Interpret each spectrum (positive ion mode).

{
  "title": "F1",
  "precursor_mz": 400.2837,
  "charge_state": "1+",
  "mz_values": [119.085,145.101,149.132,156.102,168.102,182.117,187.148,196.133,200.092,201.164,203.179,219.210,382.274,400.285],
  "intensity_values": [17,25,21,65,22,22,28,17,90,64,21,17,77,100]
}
Assigned ions: 382.274 C25H36NO2+, 156.102 C8H14NO2+. C25H38NO3+; most likely C25H37NO3 as [M+H]+. No structure assigned. RT = 9.0 min.
Structure candidates for C25H37NO3 [M+H]+, most likely first: CC=C(C)C1C(C)=CC2CCCC(C)C2C1C(=O)C1=C(O)C(C(C)C)N(C)C1=O 42%; CC=C(C)C1C(C)=CC2CCCC(C)C2C1C(O)=C1C(=O)NC(C(C)CC)C1=O (in silico) 4%; other 54%

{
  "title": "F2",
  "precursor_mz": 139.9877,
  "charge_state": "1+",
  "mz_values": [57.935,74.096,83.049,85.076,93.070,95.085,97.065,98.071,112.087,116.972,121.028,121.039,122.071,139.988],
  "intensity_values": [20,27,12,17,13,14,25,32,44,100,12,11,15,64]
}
Reads as inorganic or metal-containing ion. This scan alone may not settle the call. RT = 9.0 min

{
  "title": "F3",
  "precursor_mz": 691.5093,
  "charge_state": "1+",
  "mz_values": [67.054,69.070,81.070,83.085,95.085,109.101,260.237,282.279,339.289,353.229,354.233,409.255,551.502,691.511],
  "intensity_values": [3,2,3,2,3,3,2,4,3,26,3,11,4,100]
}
By mass alone: 109.101 C8H13+, 95.085 C7H11+, 81.070 C6H9+. RT = 9.0 min

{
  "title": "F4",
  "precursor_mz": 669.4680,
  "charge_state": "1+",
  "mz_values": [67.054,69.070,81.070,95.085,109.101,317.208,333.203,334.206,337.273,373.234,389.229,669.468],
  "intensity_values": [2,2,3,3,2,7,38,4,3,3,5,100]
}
Tentative composition C39H66NaO7+. RT = 9.0 min

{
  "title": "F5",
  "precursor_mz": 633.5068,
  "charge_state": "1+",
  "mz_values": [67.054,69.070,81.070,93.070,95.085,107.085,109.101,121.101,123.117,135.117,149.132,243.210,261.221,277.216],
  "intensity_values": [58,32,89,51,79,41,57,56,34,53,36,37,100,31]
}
Main product ions: 261.221 C18H29O+, 95.085 C7H11+, 81.070 C6H9+, 67.054 C5H7+. Tentative composition C39H69O6+. RT = 9.0 min

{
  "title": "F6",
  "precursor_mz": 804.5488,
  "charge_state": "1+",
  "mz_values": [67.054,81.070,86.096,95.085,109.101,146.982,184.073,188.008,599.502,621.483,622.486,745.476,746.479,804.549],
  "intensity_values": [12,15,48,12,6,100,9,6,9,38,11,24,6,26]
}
Fragments: 146.982 C2H5NaO4P+, 86.096 C5H12N+. Tentatively the lipid PC 36:4 (C44H80NO8P, [M+Na]+). RT = 9.1 min

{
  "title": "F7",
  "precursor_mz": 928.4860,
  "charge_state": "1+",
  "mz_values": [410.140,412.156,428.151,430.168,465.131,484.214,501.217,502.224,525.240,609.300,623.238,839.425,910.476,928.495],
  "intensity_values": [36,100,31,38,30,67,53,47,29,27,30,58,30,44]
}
Tentative composition C44H75NNaO18+. This ion alone may not settle the call. RT = 9.1 min

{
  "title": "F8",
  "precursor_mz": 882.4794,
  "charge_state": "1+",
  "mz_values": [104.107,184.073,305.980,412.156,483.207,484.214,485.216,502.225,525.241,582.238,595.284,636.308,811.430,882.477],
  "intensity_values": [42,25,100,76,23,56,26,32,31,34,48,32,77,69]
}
By mass alone: 104.107 C5H14NO+. Possible markers: 104.107 (choline). RT = 9.1 min

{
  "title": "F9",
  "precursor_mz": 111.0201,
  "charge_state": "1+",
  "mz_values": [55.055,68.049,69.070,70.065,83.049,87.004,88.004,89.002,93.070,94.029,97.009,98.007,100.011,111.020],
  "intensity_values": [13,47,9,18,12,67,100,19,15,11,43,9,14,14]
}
Unknown. RT = 9.1 min

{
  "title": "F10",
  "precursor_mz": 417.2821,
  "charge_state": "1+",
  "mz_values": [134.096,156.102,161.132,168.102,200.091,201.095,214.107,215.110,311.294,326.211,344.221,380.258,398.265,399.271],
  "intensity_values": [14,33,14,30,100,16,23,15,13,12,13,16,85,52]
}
C25H38NO4+; most likely C25H37NO4 as [M+H]+. No structure assigned. The selected precursor is its M+1 isotope peak. RT = 9.1 min

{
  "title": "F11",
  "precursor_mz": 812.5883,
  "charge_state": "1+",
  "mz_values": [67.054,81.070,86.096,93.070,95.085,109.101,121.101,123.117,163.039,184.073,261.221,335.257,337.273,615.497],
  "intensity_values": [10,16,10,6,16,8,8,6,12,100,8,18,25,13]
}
By mass alone: 95.085 C7H11+, 81.070 C6H9+, 67.054 C5H7+. RT = 9.1 min

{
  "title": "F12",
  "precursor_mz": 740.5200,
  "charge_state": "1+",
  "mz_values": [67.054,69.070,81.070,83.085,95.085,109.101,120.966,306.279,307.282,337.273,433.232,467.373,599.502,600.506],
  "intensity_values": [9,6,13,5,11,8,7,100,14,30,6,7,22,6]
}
Fragments: 599.502 C39H67O4+, 337.273 C21H37O3+, 306.279 C20H36NO+, 95.085 C7H11+, 81.070 C6H9+, 67.054 C5H7+. C41H75NO8P+; most likely C41H74NO8P as [M+H]+. No structure assigned. Likely class: Glycerophospholipids. RT = 9.1 min.
Structure candidates for C41H74NO8P [M+H]+, most likely first: LNAPE 18:2/N-18:2, CCCCCC=CCC=CCCCCCCCC(=O)NCCOP(=O)(O)OCC(O)COC(=O)CCCCCCCC=CCC=CCCCCC 30%; other 70%

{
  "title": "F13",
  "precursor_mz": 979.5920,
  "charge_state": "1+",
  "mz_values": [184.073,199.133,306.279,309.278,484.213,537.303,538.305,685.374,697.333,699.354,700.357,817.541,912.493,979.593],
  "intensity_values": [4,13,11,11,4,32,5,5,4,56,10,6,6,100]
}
Neutral losses: C6H10O5 to 817.541. RT = 9.2 min

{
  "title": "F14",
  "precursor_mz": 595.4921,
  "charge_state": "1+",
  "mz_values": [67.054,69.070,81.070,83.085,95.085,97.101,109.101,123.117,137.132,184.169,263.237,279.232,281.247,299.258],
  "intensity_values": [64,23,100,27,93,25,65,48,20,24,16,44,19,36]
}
Peaks explained: 109.101 C8H13+, 95.085 C7H11+, 81.070 C6H9+, 67.054 C5H7+. C36H67O6+; most likely C36H66O6 as [M+H]+. No structure assigned. RT = 9.2 min

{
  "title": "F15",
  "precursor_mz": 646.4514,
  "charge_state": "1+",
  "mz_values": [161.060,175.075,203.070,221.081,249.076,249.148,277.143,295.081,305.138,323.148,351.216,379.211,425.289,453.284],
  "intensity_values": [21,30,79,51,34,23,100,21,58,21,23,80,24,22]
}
Tentative composition C34H64NO10+. This ion alone may not settle the call. RT = 9.2 min

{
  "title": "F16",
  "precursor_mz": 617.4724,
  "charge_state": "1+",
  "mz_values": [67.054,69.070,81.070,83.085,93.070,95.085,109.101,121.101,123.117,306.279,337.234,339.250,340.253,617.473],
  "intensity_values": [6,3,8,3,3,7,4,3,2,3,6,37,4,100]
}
Tentative composition C36H66NaO6+. This scan alone may not settle the call. RT = 9.2 min

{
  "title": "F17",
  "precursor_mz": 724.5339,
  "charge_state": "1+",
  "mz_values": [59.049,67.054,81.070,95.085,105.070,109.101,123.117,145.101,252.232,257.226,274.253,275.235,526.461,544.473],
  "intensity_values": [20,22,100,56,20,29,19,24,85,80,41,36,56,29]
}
Peaks explained: 526.461 C35H60NO2+, 274.253 C19H32N+, 257.226 C19H29+, 252.232 C16H30NO+, 95.085 C7H11+, 81.070 C6H9+. Likely the lipid HexCer 35:4;O3 (C41H73NO9, [M+H]+). RT = 9.2 min

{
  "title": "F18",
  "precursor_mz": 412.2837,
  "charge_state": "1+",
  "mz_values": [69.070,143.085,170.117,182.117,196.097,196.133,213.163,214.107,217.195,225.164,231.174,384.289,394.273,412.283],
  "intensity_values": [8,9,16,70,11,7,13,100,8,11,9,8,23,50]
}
Fragments: 394.273 C26H36NO2+, 213.163 C16H21+, 182.117 C10H16NO2+, 170.117 C9H16NO2+. Ion formula C26H38NO3+; adduct and structure open. Likely class: Prenol lipids. RT = 9.2 min

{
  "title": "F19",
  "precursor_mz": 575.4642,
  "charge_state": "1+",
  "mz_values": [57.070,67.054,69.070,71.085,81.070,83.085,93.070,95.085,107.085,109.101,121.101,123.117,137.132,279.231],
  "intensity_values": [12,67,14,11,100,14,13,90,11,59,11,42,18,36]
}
Fragment formulas: 95.085 C7H11+, 81.070 C6H9+, 67.054 C5H7+. Tentative composition C36H63O5+. RT = 9.2 min

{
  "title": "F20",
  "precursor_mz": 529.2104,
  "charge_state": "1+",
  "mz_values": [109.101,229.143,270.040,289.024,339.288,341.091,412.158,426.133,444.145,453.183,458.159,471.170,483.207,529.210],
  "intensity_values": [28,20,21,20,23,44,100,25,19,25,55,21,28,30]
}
By mass alone: 109.101 C8H13+. RT = 9.2 min

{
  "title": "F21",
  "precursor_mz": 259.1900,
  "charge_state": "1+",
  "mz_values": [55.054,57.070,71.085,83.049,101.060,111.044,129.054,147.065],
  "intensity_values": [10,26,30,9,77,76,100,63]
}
Fragments: 129.054 C6H9O3+, 101.060 C5H9O2+. [M+H]+ of C14H26O4; probably Mono(2-ethylhexyl) adipate, CCCCC(CC)COC(=O)CCCCC(=O)O or a near isomer. Likely class: Fatty Acyls. RT = 9.2 min.
Structure candidates for C14H26O4 [M+H]+, most likely first: Mono(2-ethylhexyl) adipate, CCCCC(CC)COC(=O)CCCCC(=O)O 40%; Diisobutyl adipate, CC(C)COC(=O)CCCCC(=O)OCC(C)C 4%; other 56%

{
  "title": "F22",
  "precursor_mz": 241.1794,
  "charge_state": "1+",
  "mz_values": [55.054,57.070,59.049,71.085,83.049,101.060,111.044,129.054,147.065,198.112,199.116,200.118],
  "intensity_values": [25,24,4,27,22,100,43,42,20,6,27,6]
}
[M+H-H2O]+ of C14H26O4; a weak lead is Mono(2-ethylhexyl) adipate, CCCCC(CC)COC(=O)CCCCC(=O)O or something close to it. RT = 9.2 min

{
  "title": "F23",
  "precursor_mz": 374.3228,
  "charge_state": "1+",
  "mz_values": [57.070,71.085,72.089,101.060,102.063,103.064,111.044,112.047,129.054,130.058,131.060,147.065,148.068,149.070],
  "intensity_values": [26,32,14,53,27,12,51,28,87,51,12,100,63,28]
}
By mass alone: 147.065 C6H11O4+, 129.054 C6H9O3+, 101.060 C5H9O2+. RT = 9.3 min

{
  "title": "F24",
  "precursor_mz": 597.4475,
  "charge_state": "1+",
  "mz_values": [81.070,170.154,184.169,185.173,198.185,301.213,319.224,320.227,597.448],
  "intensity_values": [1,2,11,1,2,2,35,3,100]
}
Assigned ions: 319.224 C18H32NaO3+, 301.213 C18H30NaO2+, 81.070 C6H9+. Tentative composition C36H62NaO5+. RT = 9.3 min.
Structure candidates for C36H62O5 [M+Na]+, most likely first: CCC=CCC=CCC(O)CCCCCCCCC(=O)OC(CC=CCC=CCC)CCCCCCCCC(=O)O 9%; CCCCCC1OC1CC=CCCCCCCCC(=O)OC(=O)CCCCCCCC=CCC1OC1CCCCC (in silico) 7%; CCC=CCCC(O)CC=CCCCCCCCC(=O)OC(CC=CCCCCCCCC(=O)O)CCC=CCC 3%; other 81%

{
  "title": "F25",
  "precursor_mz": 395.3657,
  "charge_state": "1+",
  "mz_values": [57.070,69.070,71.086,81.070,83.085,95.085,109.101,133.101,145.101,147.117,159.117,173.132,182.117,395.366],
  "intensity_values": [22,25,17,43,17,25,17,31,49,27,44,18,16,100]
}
Fragment formulas: 159.117 C12H15+, 147.117 C11H15+, 145.101 C11H13+, 133.101 C10H13+, 81.070 C6H9+, 69.070 C5H9+. C29H47+; most likely C29H50O2 as [M+H-2H2O]+. No structure assigned. Likely class: Steroids and steroid derivatives. RT = 9.3 min

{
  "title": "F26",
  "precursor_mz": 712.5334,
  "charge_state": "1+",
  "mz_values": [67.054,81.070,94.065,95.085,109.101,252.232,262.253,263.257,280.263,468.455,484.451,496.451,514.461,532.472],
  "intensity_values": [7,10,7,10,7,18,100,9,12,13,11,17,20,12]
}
Peaks explained: 532.472 C34H62NO3+, 514.461 C34H60NO2+, 468.455 C33H58N+, 280.263 C18H34NO+, 262.253 C18H32N+, 252.232 C16H30NO+. Likely the lipid HexCer 34:3;O3 (C40H73NO9, [M+H]+). RT = 9.3 min

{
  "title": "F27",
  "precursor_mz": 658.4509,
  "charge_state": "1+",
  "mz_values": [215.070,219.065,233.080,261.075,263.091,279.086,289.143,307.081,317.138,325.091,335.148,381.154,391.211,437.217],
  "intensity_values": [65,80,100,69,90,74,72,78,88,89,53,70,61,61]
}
Peaks explained: 263.091 C14H15O5+, 233.080 C13H13O4+. Tentative composition C35H64NO10+. RT = 9.3 min

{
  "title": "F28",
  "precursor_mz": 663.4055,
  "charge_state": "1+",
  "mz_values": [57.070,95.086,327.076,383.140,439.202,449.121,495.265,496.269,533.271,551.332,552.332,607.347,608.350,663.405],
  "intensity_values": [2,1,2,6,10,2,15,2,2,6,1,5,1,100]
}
By mass alone: 95.086 C7H11+, 57.070 C4H9+. RT = 9.3 min

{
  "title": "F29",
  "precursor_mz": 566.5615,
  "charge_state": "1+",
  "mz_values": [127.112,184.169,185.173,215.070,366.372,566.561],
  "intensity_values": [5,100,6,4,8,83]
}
Main product ions: 366.372 C24H48NO+, 184.169 C11H22NO+. C35H72N3O2+; most likely C35H71N3O2 as [M+H]+. No structure assigned. Likely class: Fatty Acyls. RT = 9.3 min.
Structure candidates for C35H71N3O2 [M+H]+, most likely first: CCCCCCCCCCCCCCCCCCCC(=O)NCCCCNCCCNC(=O)CCCCCCC (in silico) 14%; other 86%

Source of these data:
Organism: Alternaria
Acquired on: Q Exactive
Material: fungal culture extract
Extract: ethyl acetate
Method: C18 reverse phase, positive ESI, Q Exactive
Time: 3 weeks
Title: Chemical and Genetic Fungal Diversity
Accession: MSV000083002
